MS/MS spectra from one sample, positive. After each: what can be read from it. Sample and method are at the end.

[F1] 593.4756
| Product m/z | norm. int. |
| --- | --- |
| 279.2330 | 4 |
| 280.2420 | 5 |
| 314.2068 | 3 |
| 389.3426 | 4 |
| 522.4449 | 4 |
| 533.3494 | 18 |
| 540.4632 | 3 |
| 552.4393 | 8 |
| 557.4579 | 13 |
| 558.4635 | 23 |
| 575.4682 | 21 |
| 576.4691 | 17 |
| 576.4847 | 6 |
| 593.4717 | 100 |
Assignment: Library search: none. Formula: undetermined. Precursor loses H2O to 575.4682, 2 H2O to 557.4579. Retention 2.3 min.

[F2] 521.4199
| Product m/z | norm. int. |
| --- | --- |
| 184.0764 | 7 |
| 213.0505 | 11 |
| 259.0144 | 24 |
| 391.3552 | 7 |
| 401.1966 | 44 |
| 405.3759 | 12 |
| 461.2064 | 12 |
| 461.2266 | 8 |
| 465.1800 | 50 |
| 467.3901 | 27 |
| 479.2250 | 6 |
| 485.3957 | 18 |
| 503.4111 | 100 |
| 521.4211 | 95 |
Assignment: C32H57O5+; most likely C32H56O5 as [M+H]+. No structure assigned. Retention 1.9 min.
Fragment ions: m/z 521.4211 C32H57O5+ (precursor); m/z 503.4111 C32H55O4+ loss of H2O; m/z 485.3957 C32H53O3+ loss of 2 H2O; m/z 467.3901 C32H51O2+ loss of 3 H2O; m/z 405.3759 C27H49O2+ loss of C5H8O3; m/z 391.3552 C26H47O2+ loss of C6H10O3
Possible structures for C32H56O5 [M+H]+ (probability): CCCCCCCCOC(=O)CCC(C)C1CCC2C3C(O)CC4CC(O)CCC4(C)C3CC(O)C12C, p=30%; CC(C)CCCCCOC(=O)CCC(C)C1CCC2C3C(O)CC4CC(O)CCC4(C)C3CC(O)C12C, p=6%; CCCCCCC(C)OC(=O)CCC(C)C1CCC2C3C(O)CC4CC(O)CCC4(C)C3CC(O)C12C (in silico), p=6%; something else, p=58%

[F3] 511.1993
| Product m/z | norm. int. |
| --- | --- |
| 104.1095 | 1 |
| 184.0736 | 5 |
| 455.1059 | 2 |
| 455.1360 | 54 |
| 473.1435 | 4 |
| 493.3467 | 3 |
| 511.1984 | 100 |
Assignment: Ion formula probably C23H38NaO7P2+. This ion alone may not settle the call. Retention 2.2 min.
Fragment ions: m/z 511.1984 C23H38NaO7P2+ (precursor); m/z 455.1360 C19H30NaO7P2+ loss of C4H8

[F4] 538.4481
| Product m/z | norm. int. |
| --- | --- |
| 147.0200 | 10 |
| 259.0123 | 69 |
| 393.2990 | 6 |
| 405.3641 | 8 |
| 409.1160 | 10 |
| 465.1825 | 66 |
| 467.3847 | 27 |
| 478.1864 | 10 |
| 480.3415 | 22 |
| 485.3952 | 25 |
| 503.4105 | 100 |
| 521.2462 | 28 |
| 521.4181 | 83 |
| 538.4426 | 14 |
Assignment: C32H60NO5+; most likely C32H56O5 as [M+NH4]+. No structure assigned. Retention 2.0 min.

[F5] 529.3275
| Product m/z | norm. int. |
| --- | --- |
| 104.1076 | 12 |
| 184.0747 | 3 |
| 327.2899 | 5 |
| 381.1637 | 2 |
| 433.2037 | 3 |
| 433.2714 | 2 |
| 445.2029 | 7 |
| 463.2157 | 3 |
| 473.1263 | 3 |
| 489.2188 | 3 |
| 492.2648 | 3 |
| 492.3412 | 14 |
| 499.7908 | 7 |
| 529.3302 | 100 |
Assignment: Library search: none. Formula: undetermined. By mass alone: 104.1076 C5H14NO+. Commonly read as 104.1076 (choline), though other structures fit. Retention 2.0 min.

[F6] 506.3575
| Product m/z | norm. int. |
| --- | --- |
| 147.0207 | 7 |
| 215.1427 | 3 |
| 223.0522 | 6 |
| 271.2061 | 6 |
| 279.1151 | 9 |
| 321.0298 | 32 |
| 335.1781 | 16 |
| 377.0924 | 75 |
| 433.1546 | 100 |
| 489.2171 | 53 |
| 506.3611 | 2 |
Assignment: Ion formula probably C26H53NO6P+. Some main peaks are unassigned, so the spectrum may be mixed. Retention 2.1 min.

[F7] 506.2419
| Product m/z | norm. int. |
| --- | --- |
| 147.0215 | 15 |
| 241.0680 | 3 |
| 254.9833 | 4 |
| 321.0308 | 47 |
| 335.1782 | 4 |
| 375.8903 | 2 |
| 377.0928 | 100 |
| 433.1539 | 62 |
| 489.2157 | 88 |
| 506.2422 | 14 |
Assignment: C23H42NO7P2+; most likely C23H38O7P2 as [M+NH4]+. No structure assigned. Retention 2.3 min.
Fragment ions: m/z 506.2422 C23H42NO7P2+ (precursor); m/z 489.2157 C23H39O7P2+ loss of NH3; m/z 433.1539 C19H31O7P2+ loss of C4H11N; m/z 377.0928 C15H23O7P2+ loss of C8H19N; m/z 321.0308 C11H15O7P2+ loss of C12H27N; m/z 147.0215 C5H8O3P+
Possible structures for C23H38O7P2 [M+NH4]+ (probability): CC(C)(C)c1cc(C(C)(C)C)c(OP2OCC3(CO2)COP(=O)(O)OC3)c(C(C)(C)C)c1 (in silico), p=18%; something else, p=82%

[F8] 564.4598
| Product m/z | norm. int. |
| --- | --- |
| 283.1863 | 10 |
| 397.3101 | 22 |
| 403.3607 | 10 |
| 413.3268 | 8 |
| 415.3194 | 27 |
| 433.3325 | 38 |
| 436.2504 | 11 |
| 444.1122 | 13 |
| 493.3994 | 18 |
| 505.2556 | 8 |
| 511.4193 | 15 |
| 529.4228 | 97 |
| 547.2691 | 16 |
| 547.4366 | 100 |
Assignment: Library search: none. Formula: undetermined. Precursor loses NH3 to 547.4366, H2O + NH3 to 529.4228. Retention 2.2 min.

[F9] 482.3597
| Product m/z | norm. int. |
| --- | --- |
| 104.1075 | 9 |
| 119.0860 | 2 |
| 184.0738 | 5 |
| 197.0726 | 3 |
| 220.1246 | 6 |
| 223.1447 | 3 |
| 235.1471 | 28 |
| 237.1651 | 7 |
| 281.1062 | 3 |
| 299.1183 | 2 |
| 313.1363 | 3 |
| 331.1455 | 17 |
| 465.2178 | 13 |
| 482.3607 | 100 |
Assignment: Composition C24H53NO6P+; not identified further. Retention 1.9 min.

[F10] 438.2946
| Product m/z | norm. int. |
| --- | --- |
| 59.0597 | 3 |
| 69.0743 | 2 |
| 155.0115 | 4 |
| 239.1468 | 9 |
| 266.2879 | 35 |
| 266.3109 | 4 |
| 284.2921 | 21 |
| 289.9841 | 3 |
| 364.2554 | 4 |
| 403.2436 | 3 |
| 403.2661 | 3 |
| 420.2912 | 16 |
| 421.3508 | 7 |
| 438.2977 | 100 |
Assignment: Composition C21H45NO6P+; not identified further. A better scan would help confirm this. Retention 2.0 min.

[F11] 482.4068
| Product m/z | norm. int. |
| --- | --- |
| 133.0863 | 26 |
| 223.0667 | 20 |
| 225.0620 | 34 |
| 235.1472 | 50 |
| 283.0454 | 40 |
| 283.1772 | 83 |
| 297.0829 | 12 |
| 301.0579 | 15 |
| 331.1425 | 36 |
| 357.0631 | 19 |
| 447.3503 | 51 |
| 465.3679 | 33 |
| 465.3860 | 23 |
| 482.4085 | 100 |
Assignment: Ion formula probably C25H56NO7+. A better scan would help confirm this. Retention 2.2 min.

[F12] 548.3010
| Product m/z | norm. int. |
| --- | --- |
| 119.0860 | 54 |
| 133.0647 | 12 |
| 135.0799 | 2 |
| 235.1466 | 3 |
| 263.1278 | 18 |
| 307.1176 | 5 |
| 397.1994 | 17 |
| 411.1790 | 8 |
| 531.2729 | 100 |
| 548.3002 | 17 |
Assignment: C33H42NO6+; most likely C33H38O6 as [M+NH4]+. No structure assigned. Retention 2.2 min.
Fragment ions: m/z 548.3002 C33H42NO6+ (precursor); m/z 531.2729 C33H39O6+ loss of NH3; m/z 411.1790 C24H27O6+ loss of C9H15N; m/z 397.1994 C24H29O5+ loss of C9H13NO; m/z 307.1176 C16H19O6+; m/z 263.1278 C15H19O4+; m/z 133.0647 C9H9O+; m/z 119.0860 C9H11+

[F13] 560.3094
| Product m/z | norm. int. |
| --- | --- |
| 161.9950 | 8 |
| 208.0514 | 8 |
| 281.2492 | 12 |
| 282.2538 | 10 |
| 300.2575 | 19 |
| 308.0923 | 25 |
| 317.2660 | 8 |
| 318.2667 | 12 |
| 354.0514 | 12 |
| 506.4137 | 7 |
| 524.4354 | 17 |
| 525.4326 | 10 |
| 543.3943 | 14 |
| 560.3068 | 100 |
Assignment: Ion formula probably C26H52KNO7P+. A better scan would help confirm this. Retention 1.9 min.

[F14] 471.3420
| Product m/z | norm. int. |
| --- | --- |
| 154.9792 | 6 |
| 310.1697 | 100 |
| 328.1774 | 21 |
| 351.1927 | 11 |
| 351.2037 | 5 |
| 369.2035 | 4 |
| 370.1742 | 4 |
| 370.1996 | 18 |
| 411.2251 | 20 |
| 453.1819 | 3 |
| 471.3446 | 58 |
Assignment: Ion formula probably C28H48NaO4+. This ion alone may not settle the call. Some main peaks are unassigned, so the spectrum may be mixed. Retention 2.3 min.

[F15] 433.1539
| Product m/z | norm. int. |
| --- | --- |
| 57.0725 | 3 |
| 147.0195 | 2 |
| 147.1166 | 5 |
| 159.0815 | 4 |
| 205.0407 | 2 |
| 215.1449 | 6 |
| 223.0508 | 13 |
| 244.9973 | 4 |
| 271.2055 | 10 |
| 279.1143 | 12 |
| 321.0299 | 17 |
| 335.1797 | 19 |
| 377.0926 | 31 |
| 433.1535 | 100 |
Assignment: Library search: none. Formula: undetermined. Precursor loses C4H8 to 377.0926, H3PO4 to 335.1797. By mass alone: 147.1166 C11H15+. Retention 2.1 min.

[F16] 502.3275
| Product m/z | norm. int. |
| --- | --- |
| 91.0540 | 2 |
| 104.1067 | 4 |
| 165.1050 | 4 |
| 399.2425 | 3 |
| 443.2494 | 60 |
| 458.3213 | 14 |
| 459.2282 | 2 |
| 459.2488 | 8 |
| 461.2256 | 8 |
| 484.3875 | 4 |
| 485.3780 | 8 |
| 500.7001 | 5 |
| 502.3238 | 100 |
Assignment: Composition C24H50NNaO6P+; not identified further. A better scan would help confirm this. Retention 1.9 min.

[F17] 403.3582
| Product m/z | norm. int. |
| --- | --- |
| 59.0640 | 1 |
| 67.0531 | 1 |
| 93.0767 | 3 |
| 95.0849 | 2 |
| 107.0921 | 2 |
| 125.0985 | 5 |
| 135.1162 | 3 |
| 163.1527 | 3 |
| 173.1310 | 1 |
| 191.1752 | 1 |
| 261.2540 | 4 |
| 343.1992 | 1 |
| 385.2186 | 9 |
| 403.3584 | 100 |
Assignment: Composition C27H47O2+; not identified further. Possibly formed in the source. Retention 2.0 min.

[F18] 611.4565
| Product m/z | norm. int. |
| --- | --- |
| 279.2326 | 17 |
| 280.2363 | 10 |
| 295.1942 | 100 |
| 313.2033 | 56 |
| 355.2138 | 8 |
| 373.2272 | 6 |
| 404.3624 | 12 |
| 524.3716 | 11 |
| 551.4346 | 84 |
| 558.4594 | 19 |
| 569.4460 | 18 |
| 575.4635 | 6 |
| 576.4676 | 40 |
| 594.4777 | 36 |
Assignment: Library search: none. Formula: undetermined. Precursor loses C2H2O to 569.4460, C2H4O2 to 551.4346. Retention 2.3 min.

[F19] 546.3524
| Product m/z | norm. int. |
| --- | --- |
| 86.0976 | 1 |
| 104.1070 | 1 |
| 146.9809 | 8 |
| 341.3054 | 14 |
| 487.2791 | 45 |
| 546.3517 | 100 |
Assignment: Probably LPC 18:0, C26H54NO7P, as [M+Na]+. Retention 2.3 min.
Fragment ions: m/z 546.3517 C26H54NNaO7P+ (precursor); m/z 487.2791 C23H45NaO7P+ loss of C3H9N; m/z 341.3054 C21H41O3+; m/z 146.9809 C2H5NaO4P+

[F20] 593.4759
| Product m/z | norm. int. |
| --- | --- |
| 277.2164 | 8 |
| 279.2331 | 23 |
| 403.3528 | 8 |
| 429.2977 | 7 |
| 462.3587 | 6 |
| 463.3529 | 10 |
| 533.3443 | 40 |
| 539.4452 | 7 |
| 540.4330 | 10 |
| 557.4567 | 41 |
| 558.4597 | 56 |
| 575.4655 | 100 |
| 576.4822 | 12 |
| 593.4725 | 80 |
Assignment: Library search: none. Formula: undetermined. Precursor loses H2O to 575.4655, 2 H2O to 557.4567. Retention 1.9 min.

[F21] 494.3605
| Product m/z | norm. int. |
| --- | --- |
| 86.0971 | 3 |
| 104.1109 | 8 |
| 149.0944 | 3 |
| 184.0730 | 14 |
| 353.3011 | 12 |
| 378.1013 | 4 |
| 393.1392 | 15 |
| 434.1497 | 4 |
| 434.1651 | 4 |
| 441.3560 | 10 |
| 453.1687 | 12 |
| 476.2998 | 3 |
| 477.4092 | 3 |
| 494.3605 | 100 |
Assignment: Ion formula probably C25H53NO6P+. Retention 2.2 min.

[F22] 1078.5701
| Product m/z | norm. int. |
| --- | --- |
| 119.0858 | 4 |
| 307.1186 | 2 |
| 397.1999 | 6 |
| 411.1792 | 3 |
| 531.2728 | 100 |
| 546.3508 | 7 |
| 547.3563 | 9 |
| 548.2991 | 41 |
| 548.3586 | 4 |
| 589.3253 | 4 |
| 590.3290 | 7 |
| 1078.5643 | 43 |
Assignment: Ion formula probably C66H80NO12+. This ion alone may not settle the call. Some main peaks are unassigned, so the spectrum may be mixed. Retention 2.2 min.

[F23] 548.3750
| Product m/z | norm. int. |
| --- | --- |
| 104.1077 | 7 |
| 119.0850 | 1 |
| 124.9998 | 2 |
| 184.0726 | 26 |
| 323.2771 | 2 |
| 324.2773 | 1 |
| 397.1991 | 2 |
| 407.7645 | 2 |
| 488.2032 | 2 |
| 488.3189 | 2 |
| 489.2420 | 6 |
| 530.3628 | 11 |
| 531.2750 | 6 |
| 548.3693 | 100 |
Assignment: A weak lead: LPC 20:2, C28H54NO7P, [M+H]+. Retention 1.9 min.
Fragment ions: m/z 548.3693 C28H55NO7P+ (precursor); m/z 530.3628 C28H53NO6P+ loss of H2O; m/z 184.0726 C5H15NO4P+; m/z 124.9998 C2H6O4P+; m/z 119.0850 C9H11+; m/z 104.1077 C5H14NO+

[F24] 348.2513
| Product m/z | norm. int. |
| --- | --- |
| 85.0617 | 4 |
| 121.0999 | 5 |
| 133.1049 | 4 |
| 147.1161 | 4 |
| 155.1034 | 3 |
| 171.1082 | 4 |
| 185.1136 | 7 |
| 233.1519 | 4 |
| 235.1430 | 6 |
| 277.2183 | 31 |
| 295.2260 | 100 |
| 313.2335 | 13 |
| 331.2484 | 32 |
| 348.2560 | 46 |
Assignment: Ion formula probably C19H35NNaO3+. This ion alone may not settle the call. Retention 2.3 min.
Fragment ions: m/z 277.2183 C18H29O2+ loss of CH6NNaO; m/z 185.1136 C8H18NaO3+ loss of C11H17N; m/z 147.1161 C11H15+

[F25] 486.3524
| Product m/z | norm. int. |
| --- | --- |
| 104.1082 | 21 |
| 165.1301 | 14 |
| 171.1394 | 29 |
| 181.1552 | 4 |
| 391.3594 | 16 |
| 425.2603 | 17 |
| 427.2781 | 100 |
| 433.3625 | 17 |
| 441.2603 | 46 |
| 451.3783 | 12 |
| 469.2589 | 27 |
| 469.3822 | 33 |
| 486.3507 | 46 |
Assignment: Ion formula probably C28H49NNaO4+. This ion alone may not settle the call. Retention 1.9 min.

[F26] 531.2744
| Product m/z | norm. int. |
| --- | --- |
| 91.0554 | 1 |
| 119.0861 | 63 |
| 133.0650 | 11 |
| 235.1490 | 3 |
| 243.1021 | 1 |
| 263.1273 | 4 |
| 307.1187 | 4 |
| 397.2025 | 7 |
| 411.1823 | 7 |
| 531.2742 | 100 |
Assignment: Ion formula probably C33H39O6+. This ion alone may not settle the call. Retention 2.1 min.
Fragment ions: m/z 531.2742 C33H39O6+ (precursor); m/z 411.1823 C24H27O6+ loss of C9H12; m/z 397.2025 C24H29O5+ loss of C9H10O; m/z 307.1187 C16H19O6+; m/z 263.1273 C15H19O4+; m/z 235.1490 C18H19+; m/z 133.0650 C9H9O+; m/z 119.0861 C9H11+

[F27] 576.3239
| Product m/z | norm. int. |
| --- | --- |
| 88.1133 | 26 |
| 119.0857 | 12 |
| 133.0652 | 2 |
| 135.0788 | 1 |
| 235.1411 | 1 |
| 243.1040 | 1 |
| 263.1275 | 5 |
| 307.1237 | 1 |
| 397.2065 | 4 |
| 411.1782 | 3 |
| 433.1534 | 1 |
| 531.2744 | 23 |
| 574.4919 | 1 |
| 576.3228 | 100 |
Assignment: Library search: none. Formula: undetermined. By mass alone: 119.0857 C9H11+, 88.1133 C5H14N+. Retention 2.1 min.

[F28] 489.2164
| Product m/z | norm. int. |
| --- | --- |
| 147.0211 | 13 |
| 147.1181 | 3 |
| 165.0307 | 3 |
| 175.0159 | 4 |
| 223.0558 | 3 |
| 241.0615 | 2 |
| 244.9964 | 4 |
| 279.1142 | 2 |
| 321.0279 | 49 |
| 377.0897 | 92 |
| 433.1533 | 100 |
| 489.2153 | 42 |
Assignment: Ion formula probably C23H39O7P2+. This ion alone may not settle the call. Retention 2.1 min.
Fragment ions: m/z 489.2153 C23H39O7P2+ (precursor); m/z 433.1533 C19H31O7P2+ loss of C4H8; m/z 377.0897 C15H23O7P2+ loss of C8H16; m/z 321.0279 C11H15O7P2+ loss of C12H24; m/z 175.0159 C6H8O4P+; m/z 147.0211 C5H8O3P+

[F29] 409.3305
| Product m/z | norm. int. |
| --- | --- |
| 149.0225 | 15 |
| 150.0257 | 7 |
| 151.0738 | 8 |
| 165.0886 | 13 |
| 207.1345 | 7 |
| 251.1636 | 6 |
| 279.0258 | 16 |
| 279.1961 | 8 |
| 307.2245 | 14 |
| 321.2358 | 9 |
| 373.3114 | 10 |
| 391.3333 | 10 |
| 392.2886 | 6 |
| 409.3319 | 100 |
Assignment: Ion formula probably C25H45O4+. A better scan would help confirm this. Retention 2.0 min.

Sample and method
Organism or sample type: Homo sapiens
Study design: Plasma lipidomics of patients with metabolic syndrome across several clinic visits, compared with control subjects. Pooled plasma, experiment pools and lipid standards serve as quality controls.
Time: visit 3
Material: plasma
Clinical group: metabolic syndrome
Study: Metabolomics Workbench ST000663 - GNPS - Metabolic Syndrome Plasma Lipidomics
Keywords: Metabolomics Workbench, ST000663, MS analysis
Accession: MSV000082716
